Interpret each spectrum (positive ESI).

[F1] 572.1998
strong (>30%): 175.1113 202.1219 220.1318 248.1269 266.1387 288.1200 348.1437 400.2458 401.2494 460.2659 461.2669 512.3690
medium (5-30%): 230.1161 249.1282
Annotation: Ion formula probably C25H34NO14+. A better scan would help confirm this. Confidence 0.65. Retention time: 8.2 min.
Annotated peaks: 175.1113 = C12H15O+; 202.1219 = C13H16NO+; 248.1269 = C14H18NO3+; 266.1387 = C14H20NO4+; 348.1437 = C18H22NO6+

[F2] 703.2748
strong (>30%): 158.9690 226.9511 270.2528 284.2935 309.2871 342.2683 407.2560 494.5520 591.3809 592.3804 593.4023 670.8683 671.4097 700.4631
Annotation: No confident match or formula. Retention time: 8.3 min.

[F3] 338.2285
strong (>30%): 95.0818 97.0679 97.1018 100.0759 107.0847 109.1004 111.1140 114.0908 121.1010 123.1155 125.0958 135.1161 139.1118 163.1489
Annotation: By mass alone: 97.1018 C7H13+. Candidate ion formulas, none certain: C19H32NO4+ (73% of fragment height). Retention time: 8.3 min.

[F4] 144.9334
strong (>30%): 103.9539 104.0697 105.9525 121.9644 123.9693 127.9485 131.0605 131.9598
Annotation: Reads as inorganic or metal-containing ion. Confidence 0.80. Retention time: 8.4 min.

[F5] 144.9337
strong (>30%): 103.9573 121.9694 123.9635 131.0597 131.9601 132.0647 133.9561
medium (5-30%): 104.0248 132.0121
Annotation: Reads as inorganic or metal-containing ion. Confidence 0.80. Retention time: 8.5 min.

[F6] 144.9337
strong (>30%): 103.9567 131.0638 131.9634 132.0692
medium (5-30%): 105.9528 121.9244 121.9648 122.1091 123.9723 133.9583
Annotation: Reads as inorganic or metal-containing ion. Confidence 0.80. Retention time: 8.7 min.

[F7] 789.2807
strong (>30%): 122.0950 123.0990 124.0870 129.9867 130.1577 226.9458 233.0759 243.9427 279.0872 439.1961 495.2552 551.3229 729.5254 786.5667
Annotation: By mass alone: 130.1577 C8H20N+. Retention time: 8.8 min.

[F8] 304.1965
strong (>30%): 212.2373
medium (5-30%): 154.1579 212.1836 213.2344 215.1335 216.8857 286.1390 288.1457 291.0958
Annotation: By mass alone: 154.1579 C10H20N+. Candidate ion formulas, none certain: C15H30NO3S+ (44% of fragment height). Retention time: 8.9 min.

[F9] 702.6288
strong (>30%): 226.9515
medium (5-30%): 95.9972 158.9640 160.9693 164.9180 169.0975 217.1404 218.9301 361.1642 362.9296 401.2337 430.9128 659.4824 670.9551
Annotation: No confident match or formula. Retention time: 9.0 min.

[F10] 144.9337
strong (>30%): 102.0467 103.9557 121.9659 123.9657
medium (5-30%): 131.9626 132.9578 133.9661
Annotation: Reads as inorganic or metal-containing ion. Confidence 0.80. Retention time: 9.1 min.

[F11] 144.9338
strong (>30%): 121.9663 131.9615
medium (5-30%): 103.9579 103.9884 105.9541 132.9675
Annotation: Reads as inorganic or metal-containing ion. Confidence 0.80. Retention time: 9.3 min.

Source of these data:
MS platform: maXis
Preparation in this study: Compounds diluted from 10 mM DMSO stock to 10 µM in methanol; Kinetex C18 column, 7 min water-acetonitrile gradient with 0.1% formic acid; maXis qTOF, positive ESI, data-dependent MS/MS.
Run type: standard
Method: Bruker maXis qTOF, positive ESI, C18 reversed phase LC-MS/MS
Study: NIH Natural Products Library
